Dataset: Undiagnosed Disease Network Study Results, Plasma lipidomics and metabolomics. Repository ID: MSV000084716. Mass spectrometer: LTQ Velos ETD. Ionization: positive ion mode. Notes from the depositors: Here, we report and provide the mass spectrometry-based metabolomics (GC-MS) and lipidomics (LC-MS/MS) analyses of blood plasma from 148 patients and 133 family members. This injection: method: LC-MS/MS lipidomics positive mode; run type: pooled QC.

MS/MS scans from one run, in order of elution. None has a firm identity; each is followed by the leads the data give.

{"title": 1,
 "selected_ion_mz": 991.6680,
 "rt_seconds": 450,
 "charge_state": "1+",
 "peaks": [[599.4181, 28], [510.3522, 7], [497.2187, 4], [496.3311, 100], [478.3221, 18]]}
Ion formula C48H101N2O14P2+; adduct and structure open. This scan alone may not settle the call.
Peak formulas, by exact mass: 496.3311 = C24H52NO5P2+; 599.4181 = C30H65O7P2+

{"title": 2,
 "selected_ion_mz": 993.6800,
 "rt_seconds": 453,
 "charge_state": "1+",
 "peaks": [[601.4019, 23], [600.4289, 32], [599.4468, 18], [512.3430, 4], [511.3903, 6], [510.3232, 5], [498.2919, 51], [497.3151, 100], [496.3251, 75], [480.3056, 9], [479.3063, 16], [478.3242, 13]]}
Best ion formula, uncertain: C48H101N2O14P2+. The selected precursor is its M+2 isotope peak.

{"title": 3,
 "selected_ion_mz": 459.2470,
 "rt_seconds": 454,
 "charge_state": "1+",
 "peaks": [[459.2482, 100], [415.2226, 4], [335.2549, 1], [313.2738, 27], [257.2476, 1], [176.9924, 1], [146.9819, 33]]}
[M+Na]+ of C21H41O7P; a weak lead is C=COP(=O)(O)OCC(O)COC(=O)CCCCCCCCCCCCCCC or something close to it. Class: Glycerophospholipids.
Peak formulas, by exact mass: 146.9819 = C2H5NaO4P+; 313.2738 = C19H37O3+ loss of C2H4NaO4P; 459.2482 = precursor
Possible structures for C21H41O7P [M+Na]+ (probability): C=COP(=O)(O)OCC(O)COC(=O)CCCCCCCCCCCCCCC (25%); CCCCCCCCCCCCCCCC(=O)OCC(O)COP1(=O)OCCO1 (in silico) (10%); something else (65%)

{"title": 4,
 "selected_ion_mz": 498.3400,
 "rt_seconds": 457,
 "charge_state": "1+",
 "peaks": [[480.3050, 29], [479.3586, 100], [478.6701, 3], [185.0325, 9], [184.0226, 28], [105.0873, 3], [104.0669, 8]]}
Best ion formula, uncertain: C27H48NO7+. This scan alone may not settle the call. Much of the strong signal is not assigned to this ion.

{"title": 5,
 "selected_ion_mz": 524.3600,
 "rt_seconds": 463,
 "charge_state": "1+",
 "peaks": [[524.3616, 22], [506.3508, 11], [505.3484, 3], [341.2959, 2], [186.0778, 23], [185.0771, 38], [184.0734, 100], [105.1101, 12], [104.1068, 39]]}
Best ion formula, uncertain: C26H53NO7P+. The selected precursor is its M+2 isotope peak.

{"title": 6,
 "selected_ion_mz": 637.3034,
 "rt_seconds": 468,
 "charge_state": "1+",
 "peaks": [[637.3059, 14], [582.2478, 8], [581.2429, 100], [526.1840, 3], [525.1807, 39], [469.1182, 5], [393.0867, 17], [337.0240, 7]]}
Best ion formula, uncertain: C33H51O8P2+. This ion alone may not settle the call.
Peak formulas, by exact mass: 337.0240 = C11H15O8P2+; 393.0867 = C15H23O8P2+; 469.1182 = C21H27O8P2+ loss of C12H24; 525.1807 = C25H35O8P2+ loss of C8H16; 581.2429 = C29H43O8P2+ loss of C4H8; 637.3059 = precursor

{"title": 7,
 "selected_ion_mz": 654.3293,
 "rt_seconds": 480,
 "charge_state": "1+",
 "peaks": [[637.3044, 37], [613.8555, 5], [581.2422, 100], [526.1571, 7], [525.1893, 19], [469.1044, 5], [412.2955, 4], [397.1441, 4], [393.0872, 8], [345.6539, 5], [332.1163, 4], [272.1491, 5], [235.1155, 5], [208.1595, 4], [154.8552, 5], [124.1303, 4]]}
Best ion formula, uncertain: C33H54NO8P2+.
Peak formulas, by exact mass: 272.1491 = C13H22NO5+; 332.1163 = C14H24NO4P2+; 393.0872 = C15H23O8P2+; 581.2422 = C29H43O8P2+ loss of C4H11N; 637.3044 = C33H51O8P2+ loss of NH3
Possible structures for C33H50O8P2 [M+NH4]+ (probability): CC(C)(C)c1ccc(OP2(=O)OCC3(CO2)COP(=O)(Oc2ccc(C(C)(C)C)cc2C(C)(C)C)OC3)c(C(C)(C)C)c1 (33%); something else (67%)

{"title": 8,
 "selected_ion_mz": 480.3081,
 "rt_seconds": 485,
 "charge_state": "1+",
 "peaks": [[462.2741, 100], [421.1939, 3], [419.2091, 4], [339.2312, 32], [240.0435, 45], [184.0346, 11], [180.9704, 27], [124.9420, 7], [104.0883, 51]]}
Best ion formula, uncertain: C23H47NO7P+. This scan alone may not settle the call.

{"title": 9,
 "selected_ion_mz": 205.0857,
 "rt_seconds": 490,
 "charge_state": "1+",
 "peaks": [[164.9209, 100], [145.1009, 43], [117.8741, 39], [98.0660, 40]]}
Best ion formula, uncertain: C12H13O3+. This scan alone may not settle the call.

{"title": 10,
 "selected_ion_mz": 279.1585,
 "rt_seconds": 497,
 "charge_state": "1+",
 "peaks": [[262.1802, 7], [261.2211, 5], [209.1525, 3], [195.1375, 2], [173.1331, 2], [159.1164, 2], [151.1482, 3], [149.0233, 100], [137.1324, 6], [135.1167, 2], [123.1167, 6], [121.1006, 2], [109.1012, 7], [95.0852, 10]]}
Ion C16H23O4+, likely [M+H]+ of C16H22O4; structure open. Class: Benzene and substituted derivatives.
Peak formulas, by exact mass: 95.0852 = C7H11+ loss of C9H12O4; 109.1012 = C8H13+ loss of C8H10O4; 123.1167 = C9H15+ loss of C7H8O4; 137.1324 = C10H17+ loss of C6H6O4; 149.0233 = C8H5O3+ loss of C8H18O
Possible structures for C16H22O4 [M+H]+ (probability): Dibutyl phthalate, CCCCOC(=O)c1ccccc1C(=O)OCCCC (30%); Diisobutyl phthalate, CC(C)COC(=O)c1ccccc1C(=O)OCC(C)C (7%); MEHP, CCCCC(CC)COC(=O)c1ccccc1C(=O)O (5%); something else (58%)

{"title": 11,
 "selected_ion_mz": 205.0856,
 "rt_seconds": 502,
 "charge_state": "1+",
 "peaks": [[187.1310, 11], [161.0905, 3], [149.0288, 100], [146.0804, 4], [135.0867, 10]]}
Best ion formula, uncertain: C12H13O3+. Much of the strong signal is not assigned to this ion.

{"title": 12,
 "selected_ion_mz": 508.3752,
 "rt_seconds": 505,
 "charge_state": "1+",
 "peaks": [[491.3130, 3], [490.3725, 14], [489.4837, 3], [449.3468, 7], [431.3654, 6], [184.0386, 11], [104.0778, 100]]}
Best ion formula, uncertain: C26H55NO6P+. Much of the strong signal is not assigned to this ion.

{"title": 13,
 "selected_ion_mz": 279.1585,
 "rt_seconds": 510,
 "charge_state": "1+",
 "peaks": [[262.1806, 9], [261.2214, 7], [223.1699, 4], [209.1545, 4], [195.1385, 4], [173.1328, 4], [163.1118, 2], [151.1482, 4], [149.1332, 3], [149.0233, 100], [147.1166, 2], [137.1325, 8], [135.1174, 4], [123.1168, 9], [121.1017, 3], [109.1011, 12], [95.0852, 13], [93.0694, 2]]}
Ion C16H23O4+, likely [M+H]+ of C16H22O4; structure open. Class: Benzene and substituted derivatives.
Peak formulas, by exact mass: 95.0852 = C7H11+ loss of C9H12O4; 109.1011 = C8H13+ loss of C8H10O4; 123.1168 = C9H15+ loss of C7H8O4; 137.1325 = C10H17+ loss of C6H6O4; 149.0233 = C8H5O3+ loss of C8H18O; 209.1545 = C13H21O2+ loss of C3H2O2
Possible structures for C16H22O4 [M+H]+ (probability): Dibutyl phthalate, CCCCOC(=O)c1ccccc1C(=O)OCCCC (30%); Diisobutyl phthalate, CC(C)COC(=O)c1ccccc1C(=O)OCC(C)C (7%); MEHP, CCCCC(CC)COC(=O)c1ccccc1C(=O)O (5%); something else (58%)

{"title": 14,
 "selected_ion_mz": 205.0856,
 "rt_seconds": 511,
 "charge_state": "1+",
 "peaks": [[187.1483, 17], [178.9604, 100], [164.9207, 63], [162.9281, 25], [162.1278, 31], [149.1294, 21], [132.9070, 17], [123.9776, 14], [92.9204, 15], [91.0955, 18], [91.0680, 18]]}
Reads as inorganic or metal-containing ion.

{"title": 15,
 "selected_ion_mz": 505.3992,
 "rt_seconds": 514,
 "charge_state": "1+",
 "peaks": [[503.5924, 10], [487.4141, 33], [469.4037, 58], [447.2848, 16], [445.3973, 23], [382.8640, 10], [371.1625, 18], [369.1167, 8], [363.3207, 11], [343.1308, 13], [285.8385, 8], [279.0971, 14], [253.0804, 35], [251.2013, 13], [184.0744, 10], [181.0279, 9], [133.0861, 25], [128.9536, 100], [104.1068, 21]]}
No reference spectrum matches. No confident formula. By mass alone: 133.0861 C6H13O3+, 104.1068 C5H14NO+. Often a marker: 133.0861 (polyethylene glycol unit), 104.1068 (choline); isomers are possible.

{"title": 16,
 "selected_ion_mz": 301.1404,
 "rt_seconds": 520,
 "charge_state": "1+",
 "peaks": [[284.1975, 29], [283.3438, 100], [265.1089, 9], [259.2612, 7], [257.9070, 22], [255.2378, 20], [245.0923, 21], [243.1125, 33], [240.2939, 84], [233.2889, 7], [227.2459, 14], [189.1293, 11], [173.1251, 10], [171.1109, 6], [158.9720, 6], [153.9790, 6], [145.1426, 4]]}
Best ion formula, uncertain: C16H22NaO4+. This scan alone may not settle the call. Much of the strong signal is not assigned to this ion.

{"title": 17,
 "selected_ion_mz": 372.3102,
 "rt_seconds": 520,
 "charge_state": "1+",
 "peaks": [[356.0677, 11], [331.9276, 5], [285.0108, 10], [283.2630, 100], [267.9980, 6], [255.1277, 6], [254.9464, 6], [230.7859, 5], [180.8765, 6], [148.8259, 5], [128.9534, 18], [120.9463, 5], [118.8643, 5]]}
Best ion formula, uncertain: C21H42NO4+. This scan alone may not settle the call.
Peak formulas, by exact mass: 283.2630 = C18H35O2+ loss of C3H7NO2

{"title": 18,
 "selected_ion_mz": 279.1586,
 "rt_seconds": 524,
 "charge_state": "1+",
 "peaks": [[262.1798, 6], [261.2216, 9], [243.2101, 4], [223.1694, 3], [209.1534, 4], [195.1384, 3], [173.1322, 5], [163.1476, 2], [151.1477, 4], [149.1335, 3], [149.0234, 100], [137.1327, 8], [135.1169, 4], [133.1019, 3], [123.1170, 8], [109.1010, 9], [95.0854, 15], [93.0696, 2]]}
Ion C16H23O4+, likely [M+H]+ of C16H22O4; structure open. Class: Benzene and substituted derivatives.
Peak formulas, by exact mass: 95.0854 = C7H11+ loss of C9H12O4; 109.1010 = C8H13+ loss of C8H10O4; 123.1170 = C9H15+ loss of C7H8O4; 135.1169 = C10H15+ loss of C6H8O4; 137.1327 = C10H17+ loss of C6H6O4; 149.0234 = C8H5O3+ loss of C8H18O; 151.1477 = C11H19+ loss of C5H4O4; 173.1322 = C13H17+ loss of C3H6O4; 209.1534 = C13H21O2+ loss of C3H2O2
Possible structures for C16H22O4 [M+H]+ (probability): Dibutyl phthalate, CCCCOC(=O)c1ccccc1C(=O)OCCCC (30%); Diisobutyl phthalate, CC(C)COC(=O)c1ccccc1C(=O)OCC(C)C (7%); MEHP, CCCCC(CC)COC(=O)c1ccccc1C(=O)O (5%); something else (58%)

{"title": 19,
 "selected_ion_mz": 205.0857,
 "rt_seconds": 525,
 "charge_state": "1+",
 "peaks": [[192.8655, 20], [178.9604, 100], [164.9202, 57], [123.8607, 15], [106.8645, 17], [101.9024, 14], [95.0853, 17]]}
Reads as inorganic or metal-containing ion. This scan alone may not settle the call.
